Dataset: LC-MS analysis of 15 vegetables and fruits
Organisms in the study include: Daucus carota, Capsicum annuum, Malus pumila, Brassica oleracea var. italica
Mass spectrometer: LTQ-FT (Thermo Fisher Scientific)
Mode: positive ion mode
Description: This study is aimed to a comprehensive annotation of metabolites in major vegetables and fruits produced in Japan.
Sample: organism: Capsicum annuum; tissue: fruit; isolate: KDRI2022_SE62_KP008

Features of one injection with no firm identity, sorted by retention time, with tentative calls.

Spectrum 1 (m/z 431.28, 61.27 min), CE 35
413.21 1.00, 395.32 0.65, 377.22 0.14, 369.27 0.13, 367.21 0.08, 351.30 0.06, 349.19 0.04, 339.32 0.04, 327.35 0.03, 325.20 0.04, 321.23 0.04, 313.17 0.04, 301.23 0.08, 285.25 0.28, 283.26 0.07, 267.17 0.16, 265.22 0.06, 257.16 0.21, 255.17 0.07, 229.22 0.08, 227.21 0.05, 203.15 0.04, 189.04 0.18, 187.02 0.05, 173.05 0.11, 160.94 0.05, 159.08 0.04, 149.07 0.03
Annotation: Tentative composition C24H40NaO5+. The call may need more than this one scan.

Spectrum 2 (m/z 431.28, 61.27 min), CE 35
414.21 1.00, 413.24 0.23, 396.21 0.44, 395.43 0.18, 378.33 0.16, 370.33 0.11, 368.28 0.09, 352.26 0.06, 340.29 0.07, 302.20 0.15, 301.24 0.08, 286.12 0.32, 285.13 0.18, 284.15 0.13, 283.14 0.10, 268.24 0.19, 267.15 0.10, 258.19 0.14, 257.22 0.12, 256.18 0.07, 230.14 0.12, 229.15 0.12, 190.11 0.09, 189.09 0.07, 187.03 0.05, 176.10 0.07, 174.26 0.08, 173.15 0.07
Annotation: Tentative composition C24H40NaO5+. The call may need more than this one scan.

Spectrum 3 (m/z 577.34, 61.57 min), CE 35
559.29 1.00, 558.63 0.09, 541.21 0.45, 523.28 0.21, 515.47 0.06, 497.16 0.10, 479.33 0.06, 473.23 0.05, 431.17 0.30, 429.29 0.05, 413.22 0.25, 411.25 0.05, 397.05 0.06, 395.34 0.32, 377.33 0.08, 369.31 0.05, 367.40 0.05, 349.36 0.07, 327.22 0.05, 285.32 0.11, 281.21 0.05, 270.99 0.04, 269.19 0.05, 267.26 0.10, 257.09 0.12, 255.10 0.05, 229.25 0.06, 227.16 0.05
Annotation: Tentative composition C32H49O9+. The call may need more than this one scan.

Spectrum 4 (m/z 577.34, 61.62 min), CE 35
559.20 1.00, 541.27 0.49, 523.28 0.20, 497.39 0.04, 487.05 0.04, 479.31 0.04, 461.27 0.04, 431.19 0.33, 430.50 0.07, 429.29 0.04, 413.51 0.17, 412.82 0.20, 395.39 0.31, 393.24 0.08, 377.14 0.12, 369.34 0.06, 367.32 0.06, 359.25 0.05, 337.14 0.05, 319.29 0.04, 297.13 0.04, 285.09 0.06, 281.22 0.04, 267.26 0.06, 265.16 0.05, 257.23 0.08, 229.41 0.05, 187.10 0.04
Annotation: Tentative composition C32H49O9+. The call may need more than this one scan.

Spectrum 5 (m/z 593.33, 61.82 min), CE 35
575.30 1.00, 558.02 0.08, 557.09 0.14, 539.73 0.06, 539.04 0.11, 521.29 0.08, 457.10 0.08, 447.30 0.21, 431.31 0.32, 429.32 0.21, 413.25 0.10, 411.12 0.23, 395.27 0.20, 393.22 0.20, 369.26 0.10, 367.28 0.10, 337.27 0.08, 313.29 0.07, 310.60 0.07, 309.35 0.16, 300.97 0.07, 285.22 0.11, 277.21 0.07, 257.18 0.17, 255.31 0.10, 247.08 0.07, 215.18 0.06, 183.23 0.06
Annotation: Tentative composition C30H50NaO10+. The call may need more than this one scan.

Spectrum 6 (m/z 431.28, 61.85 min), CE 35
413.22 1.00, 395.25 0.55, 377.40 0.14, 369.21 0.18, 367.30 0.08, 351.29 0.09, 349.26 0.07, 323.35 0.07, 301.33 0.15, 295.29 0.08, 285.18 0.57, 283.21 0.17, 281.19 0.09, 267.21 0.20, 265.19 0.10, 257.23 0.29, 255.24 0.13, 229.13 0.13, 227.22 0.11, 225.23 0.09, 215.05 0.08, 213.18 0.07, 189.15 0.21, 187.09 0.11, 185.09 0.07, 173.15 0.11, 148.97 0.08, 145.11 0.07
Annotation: Tentative composition C24H40NaO5+. The call may need more than this one scan.

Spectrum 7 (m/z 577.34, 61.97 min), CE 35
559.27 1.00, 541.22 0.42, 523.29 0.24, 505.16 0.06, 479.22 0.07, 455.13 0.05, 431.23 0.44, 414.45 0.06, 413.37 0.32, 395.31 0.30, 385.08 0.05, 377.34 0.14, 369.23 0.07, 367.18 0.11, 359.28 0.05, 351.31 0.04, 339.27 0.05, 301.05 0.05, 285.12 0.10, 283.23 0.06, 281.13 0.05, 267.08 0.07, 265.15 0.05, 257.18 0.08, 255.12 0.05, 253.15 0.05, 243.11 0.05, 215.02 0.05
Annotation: Tentative composition C32H49O9+. The call may need more than this one scan.

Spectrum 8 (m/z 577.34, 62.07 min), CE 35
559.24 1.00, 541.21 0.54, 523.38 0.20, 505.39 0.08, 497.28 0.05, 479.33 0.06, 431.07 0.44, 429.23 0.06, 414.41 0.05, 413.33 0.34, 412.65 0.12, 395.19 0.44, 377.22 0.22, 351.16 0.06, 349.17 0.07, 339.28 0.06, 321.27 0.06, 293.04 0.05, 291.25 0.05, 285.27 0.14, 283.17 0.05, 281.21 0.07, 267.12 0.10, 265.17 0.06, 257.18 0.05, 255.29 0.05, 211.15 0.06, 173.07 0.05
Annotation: Tentative composition C32H49O9+. The call may need more than this one scan.

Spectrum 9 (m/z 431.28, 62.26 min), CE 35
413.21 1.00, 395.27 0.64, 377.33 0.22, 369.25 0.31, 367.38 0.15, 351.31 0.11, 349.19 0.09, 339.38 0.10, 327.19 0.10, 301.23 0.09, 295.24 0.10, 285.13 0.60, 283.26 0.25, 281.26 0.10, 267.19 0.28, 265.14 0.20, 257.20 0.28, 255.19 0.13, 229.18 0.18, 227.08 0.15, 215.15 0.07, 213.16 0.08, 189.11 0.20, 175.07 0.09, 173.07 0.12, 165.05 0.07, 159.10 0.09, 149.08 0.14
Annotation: Tentative composition C24H40NaO5+. The call may need more than this one scan.

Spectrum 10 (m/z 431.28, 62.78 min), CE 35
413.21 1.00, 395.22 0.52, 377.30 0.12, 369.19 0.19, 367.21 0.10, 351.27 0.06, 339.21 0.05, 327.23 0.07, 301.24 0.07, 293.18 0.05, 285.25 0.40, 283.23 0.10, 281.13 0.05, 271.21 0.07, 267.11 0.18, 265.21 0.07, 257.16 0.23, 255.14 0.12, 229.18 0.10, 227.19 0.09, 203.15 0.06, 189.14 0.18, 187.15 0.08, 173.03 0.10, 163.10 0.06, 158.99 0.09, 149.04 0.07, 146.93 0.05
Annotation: Tentative composition C24H40NaO5+. The call may need more than this one scan.

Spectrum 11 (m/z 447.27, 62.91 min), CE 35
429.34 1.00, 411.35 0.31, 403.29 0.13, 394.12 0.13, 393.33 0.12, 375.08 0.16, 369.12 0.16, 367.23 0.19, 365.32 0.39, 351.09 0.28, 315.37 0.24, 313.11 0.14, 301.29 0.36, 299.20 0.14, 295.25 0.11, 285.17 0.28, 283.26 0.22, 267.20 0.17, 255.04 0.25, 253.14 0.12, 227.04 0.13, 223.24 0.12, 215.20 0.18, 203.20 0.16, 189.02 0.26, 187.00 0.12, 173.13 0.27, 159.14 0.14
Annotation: Tentative composition C26H39O6+. The call may need more than this one scan.

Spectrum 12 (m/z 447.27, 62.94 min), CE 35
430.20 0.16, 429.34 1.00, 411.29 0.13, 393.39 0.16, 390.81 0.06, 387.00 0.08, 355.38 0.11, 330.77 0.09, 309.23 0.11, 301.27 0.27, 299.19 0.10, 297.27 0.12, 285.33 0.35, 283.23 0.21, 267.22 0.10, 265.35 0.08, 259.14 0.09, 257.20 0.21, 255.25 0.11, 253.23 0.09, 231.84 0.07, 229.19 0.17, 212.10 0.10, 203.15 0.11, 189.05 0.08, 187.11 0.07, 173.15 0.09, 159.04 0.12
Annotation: Tentative composition C26H39O6+. The call may need more than this one scan.

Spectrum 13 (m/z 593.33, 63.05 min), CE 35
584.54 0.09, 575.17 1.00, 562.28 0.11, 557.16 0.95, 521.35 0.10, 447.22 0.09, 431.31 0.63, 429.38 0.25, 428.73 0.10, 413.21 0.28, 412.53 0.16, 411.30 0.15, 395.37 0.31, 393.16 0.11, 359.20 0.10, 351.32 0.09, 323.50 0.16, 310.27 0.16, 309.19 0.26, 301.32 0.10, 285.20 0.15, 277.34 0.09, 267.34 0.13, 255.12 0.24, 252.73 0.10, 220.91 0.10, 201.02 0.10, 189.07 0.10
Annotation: Tentative composition C30H50NaO10+. The call may need more than this one scan.

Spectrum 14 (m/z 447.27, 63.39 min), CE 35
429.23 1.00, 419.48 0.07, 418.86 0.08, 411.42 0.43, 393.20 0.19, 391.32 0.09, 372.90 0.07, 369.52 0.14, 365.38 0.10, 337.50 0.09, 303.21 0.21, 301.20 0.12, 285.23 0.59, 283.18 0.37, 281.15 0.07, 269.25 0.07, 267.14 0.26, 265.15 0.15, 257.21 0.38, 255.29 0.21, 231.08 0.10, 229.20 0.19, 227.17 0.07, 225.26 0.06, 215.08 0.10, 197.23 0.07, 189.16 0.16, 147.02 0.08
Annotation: Tentative composition C26H39O6+. The call may need more than this one scan.

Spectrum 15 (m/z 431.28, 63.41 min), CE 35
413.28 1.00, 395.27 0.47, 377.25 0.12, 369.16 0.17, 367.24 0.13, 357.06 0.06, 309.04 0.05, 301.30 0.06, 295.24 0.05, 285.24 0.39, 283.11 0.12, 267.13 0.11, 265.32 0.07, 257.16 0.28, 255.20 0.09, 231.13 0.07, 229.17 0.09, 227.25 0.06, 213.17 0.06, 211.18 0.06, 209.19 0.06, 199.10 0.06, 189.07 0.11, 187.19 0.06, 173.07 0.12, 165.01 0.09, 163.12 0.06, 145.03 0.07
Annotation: Tentative composition C24H40NaO5+. The call may need more than this one scan.

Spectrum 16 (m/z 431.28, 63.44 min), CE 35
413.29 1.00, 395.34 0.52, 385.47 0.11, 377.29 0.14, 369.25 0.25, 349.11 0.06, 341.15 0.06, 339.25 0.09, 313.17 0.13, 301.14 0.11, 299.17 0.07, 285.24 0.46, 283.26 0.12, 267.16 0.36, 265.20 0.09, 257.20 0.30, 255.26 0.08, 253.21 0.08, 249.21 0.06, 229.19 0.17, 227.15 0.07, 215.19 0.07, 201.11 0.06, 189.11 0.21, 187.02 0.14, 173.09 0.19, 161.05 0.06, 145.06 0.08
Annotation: Tentative composition C24H40NaO5+. The call may need more than this one scan.

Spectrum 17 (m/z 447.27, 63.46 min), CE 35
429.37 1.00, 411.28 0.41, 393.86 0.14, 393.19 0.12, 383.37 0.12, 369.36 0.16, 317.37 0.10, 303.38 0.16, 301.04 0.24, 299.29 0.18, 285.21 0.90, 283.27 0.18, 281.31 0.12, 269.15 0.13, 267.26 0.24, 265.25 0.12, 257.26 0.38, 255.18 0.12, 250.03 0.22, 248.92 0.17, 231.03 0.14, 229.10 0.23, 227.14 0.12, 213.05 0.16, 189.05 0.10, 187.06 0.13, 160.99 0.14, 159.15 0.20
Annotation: Tentative composition C26H39O6+. The call may need more than this one scan.

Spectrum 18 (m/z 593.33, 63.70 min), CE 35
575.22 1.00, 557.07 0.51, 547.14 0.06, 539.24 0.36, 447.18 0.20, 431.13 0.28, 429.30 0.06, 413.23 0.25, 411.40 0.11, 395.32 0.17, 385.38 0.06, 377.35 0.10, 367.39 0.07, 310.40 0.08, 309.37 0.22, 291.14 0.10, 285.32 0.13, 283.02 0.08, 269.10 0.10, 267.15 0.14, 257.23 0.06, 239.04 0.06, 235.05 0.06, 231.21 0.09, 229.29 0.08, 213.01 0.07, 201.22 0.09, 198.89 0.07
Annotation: Tentative composition C30H50NaO10+. The call may need more than this one scan.

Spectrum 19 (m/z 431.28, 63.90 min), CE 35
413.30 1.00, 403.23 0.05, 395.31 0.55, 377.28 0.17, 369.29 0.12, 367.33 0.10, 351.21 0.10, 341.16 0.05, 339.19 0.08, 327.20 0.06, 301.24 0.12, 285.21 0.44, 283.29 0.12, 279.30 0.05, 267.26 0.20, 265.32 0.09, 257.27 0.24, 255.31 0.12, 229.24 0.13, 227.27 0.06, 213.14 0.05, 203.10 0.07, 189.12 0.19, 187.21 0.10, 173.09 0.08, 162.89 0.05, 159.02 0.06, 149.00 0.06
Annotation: Tentative composition C24H40NaO5+. The call may need more than this one scan.
